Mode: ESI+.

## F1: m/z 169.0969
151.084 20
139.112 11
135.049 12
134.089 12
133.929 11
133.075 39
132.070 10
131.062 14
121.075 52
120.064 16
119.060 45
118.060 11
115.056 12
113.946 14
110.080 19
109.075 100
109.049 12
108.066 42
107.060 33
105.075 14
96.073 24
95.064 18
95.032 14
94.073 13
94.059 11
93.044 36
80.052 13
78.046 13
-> Ion C8H13N2O2+, likely [M+H]+ of C8H12N2O2; structure open. Eluted at 154 s.

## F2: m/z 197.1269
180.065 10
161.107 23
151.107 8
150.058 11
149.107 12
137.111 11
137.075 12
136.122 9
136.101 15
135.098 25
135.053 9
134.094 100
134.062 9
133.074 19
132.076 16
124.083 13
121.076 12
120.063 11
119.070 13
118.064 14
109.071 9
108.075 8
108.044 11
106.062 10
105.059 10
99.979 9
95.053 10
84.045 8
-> Ion formula probably C10H17N2O2+. A better scan would help confirm this. Some main peaks are unassigned, so the spectrum may be mixed. Eluted at 159 s.

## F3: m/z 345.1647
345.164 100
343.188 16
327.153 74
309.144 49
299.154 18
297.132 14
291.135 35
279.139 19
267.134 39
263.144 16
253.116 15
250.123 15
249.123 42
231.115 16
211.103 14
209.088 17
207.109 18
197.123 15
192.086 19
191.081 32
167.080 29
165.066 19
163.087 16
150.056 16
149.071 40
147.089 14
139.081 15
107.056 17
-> Losses from the precursor: H2O to 327.153, 2 H2O to 309.144. Eluted at 166 s.

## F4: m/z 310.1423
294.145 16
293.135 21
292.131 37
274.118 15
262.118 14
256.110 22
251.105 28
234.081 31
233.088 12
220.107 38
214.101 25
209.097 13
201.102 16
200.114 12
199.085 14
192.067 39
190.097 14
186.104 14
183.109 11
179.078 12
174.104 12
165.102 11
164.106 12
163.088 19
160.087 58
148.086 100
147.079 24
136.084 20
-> Losses from the precursor: H2O to 292.131, 3 H2O to 256.110. Candidate ion formulas, none certain: C11H24N3O5S+ 0.09. Eluted at 174 s.

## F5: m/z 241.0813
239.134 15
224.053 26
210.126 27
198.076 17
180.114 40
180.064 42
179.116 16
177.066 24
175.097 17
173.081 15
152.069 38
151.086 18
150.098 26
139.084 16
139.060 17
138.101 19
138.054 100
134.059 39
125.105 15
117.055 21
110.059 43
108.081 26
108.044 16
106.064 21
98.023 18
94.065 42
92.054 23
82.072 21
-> Ion C10H13N2O5+, likely [M+H]+ of C10H12N2O5; structure open. Eluted at 182 s.

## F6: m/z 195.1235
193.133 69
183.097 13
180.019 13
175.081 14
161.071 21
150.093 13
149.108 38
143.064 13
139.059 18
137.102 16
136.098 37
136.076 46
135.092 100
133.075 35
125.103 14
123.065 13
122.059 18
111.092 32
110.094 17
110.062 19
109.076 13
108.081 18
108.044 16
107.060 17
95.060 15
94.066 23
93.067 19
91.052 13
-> By mass alone: 136.076 C8H10NO+, 111.092 C6H11N2+, 109.076 C6H9N2+, 108.081 C7H10N+, 94.066 C6H8N+. Eluted at 184 s.

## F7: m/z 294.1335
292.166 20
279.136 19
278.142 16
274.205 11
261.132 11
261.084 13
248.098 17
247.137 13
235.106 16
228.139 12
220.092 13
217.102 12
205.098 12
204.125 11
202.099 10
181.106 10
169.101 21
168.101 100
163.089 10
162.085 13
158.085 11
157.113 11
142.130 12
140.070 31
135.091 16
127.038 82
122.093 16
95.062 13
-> Ion C15H20NO5+, likely [M+H]+ of C15H19NO5; structure open. Eluted at 185 s.

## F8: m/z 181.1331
165.101 17 C9H13N2O+
163.124 22 C10H15N2+
162.096 13
161.103 9
151.121 13
150.122 10
150.104 11
150.089 7
149.102 10
148.097 24
147.092 100 C9H11N2+
146.085 7
136.098 9
135.092 14 C8H11N2+
133.078 26
130.071 7
126.969 8
124.102 11
123.092 9 C7H11N2+
121.078 8
117.078 7
110.065 8
109.076 9 C6H9N2+
108.066 14
108.041 6
103.054 6 C8H7+
94.066 15 C6H8N+
92.052 10
-> Ion formula probably C10H17N2O+. The call may need more than this one scan. Eluted at 186 s.

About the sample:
Organism: Solanum tuberosum
Acquired on: maXis Impact
Study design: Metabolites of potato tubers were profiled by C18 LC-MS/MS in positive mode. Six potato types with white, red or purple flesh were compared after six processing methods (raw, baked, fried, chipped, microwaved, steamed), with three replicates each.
Material: potato tuber
Method: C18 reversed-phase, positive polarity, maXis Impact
Strain: All Blue
Flesh color: Purple
Treatment: Chips
Dataset: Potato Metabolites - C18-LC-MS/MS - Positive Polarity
